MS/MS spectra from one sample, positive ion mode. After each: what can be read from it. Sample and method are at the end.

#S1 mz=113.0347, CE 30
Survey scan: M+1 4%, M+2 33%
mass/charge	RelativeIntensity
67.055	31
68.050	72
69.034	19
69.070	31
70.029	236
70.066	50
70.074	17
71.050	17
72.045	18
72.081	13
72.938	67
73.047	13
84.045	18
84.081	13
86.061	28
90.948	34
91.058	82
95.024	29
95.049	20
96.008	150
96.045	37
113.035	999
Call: [M+H]+ of C4H4N2O2; best candidate, uncertain: Uracil, O=c1cc[nH]c(=O)[nH]1. Retention 4.5 min.

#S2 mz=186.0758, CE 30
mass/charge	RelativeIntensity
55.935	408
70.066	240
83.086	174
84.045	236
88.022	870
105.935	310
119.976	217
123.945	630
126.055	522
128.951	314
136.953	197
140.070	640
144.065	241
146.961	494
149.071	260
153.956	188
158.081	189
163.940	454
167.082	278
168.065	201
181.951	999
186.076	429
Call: Tentative composition C8H12NO4+. The spectrum may be mixed. Retention 4.6 min.

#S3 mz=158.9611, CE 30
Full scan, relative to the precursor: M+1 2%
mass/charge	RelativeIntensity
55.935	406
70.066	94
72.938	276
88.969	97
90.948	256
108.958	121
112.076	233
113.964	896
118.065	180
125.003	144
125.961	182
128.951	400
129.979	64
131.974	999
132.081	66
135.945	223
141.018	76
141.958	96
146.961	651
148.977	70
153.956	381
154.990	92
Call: Reads as inorganic or metal-containing ion. Retention 4.6 min.

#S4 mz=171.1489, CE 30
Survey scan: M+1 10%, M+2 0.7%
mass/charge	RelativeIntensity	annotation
55.055	27	C4H7+
69.071	14
72.045	255	C3H6NO+
73.029	13
83.086	69	C6H11+
84.045	73	C4H6NO+
89.071	577	C3H9N2O+
89.940	18
97.102	13
107.951	26
109.101	14
124.076	17
125.961	55
126.055	25
126.091	30	C7H12NO+
129.066	19
130.050	115
130.966	57
148.018	26
148.977	352
154.086	23
171.149	999	C9H19N2O+ (precursor)
Call: Tentative composition C9H19N2O+. Retention 4.5 min.
Possible structures for C9H18N2O [M+H]+ (probability): 0.40 3-Cyclohexyl-1,1-dimethylurea, CN(C)C(=O)NC1CCCCC1; 0.60 other

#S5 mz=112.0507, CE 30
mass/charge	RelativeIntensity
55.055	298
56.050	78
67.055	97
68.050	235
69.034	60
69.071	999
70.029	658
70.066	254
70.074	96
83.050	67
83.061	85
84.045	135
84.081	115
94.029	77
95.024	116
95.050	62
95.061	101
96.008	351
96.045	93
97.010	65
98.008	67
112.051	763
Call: Tentative composition C4H6N3O+. The call may need more than this one scan. The spectrum may be mixed. Retention 4.5 min.

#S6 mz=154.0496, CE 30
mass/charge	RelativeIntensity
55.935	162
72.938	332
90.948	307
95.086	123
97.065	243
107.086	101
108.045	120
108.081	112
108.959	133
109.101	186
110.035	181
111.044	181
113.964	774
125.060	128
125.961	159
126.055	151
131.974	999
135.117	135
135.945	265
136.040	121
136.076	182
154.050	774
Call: C7H8NO3+; most likely C7H7NO3 as [M+H]+. No structure assigned. The spectrum may be mixed. Retention 4.5 min.

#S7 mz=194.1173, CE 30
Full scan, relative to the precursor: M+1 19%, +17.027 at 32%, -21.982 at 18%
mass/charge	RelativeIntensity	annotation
58.066	100	C3H8N+
87.044	10
88.040	18	C3H6NO2+
102.055	10
105.070	11	C8H9+
120.081	43	C8H10N+
133.028	33
134.081	75
135.044	272	C8H7O2+
141.971	20
145.028	43
146.961	18
148.075	27	C9H10NO+
148.112	19	C10H14N+
149.059	28	C9H9O2+
153.041	10
163.039	26
166.086	23	C9H12NO2+
170.973	24
176.070	21
177.054	139
194.117	999	C11H16NO2+ (precursor)
Call: Tentative composition C11H16NO2+. Retention 4.6 min.
Possible structures for C11H16NO2 [M]+ (probability): 0.16 (4-carboxyphenyl)methyl-trimethylazanium, C[N+](C)(C)Cc1ccc(C(=O)O)cc1; 0.84 other

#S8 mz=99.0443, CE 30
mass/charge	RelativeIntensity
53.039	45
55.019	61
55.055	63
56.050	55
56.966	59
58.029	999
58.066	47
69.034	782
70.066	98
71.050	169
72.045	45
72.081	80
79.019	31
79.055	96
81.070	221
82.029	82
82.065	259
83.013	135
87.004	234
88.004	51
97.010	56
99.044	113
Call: Tentative composition C5H7O2+. May be an in-source fragment. The spectrum may be mixed. Retention 4.5 min.

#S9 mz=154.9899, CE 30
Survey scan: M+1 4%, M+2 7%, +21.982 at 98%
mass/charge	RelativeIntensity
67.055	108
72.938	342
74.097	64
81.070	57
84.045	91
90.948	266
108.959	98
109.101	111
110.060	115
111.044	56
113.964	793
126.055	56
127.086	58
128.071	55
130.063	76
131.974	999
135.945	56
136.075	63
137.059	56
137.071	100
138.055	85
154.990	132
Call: Reads as inorganic or metal-containing ion. Retention 4.5 min.

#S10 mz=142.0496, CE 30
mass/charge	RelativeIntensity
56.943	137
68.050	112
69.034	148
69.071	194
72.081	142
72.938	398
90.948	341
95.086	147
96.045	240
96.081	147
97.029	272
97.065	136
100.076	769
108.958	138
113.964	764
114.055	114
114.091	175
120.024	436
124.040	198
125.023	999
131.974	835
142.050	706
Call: Tentative composition C6H8NO3+. The spectrum may be mixed. Retention 4.5 min.

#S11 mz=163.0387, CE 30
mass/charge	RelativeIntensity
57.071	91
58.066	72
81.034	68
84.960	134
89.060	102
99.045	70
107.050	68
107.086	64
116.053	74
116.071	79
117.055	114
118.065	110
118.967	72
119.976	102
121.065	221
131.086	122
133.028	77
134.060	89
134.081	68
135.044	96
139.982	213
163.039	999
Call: Precursor loses CO to 135.044, CH2O to 133.028. By mass alone: 116.071 C5H10NO2+, 107.050 C7H7O+, 99.045 C5H7O2+, 89.060 C4H9O2+, 81.034 C5H5O+, 58.066 C3H8N+. Often a marker: 89.060 (polyethylene glycol unit); isomers are possible. Formula: undetermined. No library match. The spectrum may be mixed. Retention 4.5 min.

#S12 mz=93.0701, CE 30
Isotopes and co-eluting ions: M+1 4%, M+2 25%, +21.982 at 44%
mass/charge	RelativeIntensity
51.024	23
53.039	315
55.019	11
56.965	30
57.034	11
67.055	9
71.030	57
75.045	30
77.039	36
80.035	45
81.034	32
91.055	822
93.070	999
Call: The ion is C7H9+. Retention 4.6 min.

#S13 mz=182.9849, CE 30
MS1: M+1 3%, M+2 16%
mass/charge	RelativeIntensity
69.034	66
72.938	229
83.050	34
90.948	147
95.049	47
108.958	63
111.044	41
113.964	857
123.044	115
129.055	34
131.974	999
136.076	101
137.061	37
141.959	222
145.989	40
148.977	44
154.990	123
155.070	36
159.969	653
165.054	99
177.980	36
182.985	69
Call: Reads as inorganic or metal-containing ion. Retention 4.6 min.

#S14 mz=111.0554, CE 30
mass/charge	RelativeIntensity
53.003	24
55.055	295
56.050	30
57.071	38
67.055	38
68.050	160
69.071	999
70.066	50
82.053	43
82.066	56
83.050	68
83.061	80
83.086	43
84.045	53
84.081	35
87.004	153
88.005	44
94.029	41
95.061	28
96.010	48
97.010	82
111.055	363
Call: Tentative composition C5H7N2O+. The call may need more than this one scan. Some main peaks are unassigned, so the spectrum may be mixed. The spectrum may be mixed. Retention 4.5 min.

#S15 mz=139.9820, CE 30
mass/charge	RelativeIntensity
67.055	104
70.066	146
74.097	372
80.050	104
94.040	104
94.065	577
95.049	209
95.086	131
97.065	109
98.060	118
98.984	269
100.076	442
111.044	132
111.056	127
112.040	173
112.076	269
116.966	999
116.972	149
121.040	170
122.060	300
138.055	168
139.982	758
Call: Formula: undetermined. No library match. The spectrum may be mixed. Retention 4.6 min.

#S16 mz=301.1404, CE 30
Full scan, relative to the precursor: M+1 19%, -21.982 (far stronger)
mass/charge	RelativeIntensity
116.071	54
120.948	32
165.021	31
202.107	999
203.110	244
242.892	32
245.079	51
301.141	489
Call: Tentative composition C16H22NaO4+. This scan alone may not settle the call. Some main peaks are unassigned, so the spectrum may be mixed. Retention 4.5 min.

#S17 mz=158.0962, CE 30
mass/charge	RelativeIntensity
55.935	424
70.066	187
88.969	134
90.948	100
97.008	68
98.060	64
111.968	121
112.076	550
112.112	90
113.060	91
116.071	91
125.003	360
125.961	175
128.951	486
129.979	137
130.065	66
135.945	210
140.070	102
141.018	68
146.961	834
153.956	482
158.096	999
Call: By mass alone: 130.065 C9H8N+, 70.066 C4H8N+. Often a marker: 70.066 (proline immonium); isomers are possible. Formula: undetermined. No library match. The spectrum may be mixed. Retention 4.5 min.

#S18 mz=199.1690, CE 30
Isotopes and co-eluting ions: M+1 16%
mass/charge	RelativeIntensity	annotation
55.055	90	C4H7+
55.935	39
58.066	65
69.071	999	C5H9+
71.050	101	C4H7O+
74.097	485
83.086	74	C6H11+
88.969	53
100.076	310
111.117	875	C8H15+
125.961	33
128.951	224
135.945	75
140.143	60
146.961	378
153.956	131
154.042	60
158.961	93
163.086	42
169.977	43
176.972	104
181.097	55
Call: The ion is C12H23O2+. This scan alone may not settle the call. Retention 4.5 min.

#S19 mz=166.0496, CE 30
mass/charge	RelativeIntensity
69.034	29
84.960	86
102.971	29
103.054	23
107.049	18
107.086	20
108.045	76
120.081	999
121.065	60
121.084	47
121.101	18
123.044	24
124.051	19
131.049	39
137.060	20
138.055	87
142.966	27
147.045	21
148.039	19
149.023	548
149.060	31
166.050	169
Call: Tentative composition C8H8NO3+. The spectrum may be mixed. Retention 4.6 min.

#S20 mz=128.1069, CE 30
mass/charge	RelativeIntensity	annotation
55.055	202	C4H7+
57.034	68	C3H5O+
57.045	143
57.071	104	C4H9+
69.034	63	C4H5O+
69.070	408	C5H9+
71.050	67	C4H7O+
73.065	132	C4H9O+
81.034	67
82.066	999	C5H8N+
83.050	141	C5H7O+
83.061	259
83.086	101	C6H11+
84.045	352	C4H6NO+
86.060	95	C4H8NO+
86.097	102	C5H12N+
100.076	338	C5H10NO+
109.029	128
110.024	80
110.060	259
111.117	101
128.107	385	C7H14NO+ (precursor)
Call: C7H14NO+; most likely C7H13NO as [M+H]+. No structure assigned. The spectrum may be mixed. Retention 4.5 min.

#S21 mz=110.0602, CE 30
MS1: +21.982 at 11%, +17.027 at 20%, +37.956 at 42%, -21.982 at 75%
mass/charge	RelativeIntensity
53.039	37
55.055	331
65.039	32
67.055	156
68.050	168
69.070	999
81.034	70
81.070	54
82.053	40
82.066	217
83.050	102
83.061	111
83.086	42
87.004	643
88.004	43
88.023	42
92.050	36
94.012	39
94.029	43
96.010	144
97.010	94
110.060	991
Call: Tentative composition C6H8NO+. This ion alone may not settle the call. Retention 4.5 min.

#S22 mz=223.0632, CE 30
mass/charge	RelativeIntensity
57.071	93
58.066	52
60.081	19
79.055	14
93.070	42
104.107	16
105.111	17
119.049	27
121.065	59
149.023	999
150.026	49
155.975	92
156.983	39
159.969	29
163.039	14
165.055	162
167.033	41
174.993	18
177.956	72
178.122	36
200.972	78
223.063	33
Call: By mass alone: 121.065 C8H9O+, 58.066 C3H8N+. Formula: undetermined. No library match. The spectrum may be mixed. Retention 4.5 min.

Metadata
Species: Mus musculus
Acquired on: Thermo Q Exactive Orbitrap
This injection: treatment: sham surgery; strain: C57BL/6; time: day 21 after surgery; material: kidney; method: positive mode
Title: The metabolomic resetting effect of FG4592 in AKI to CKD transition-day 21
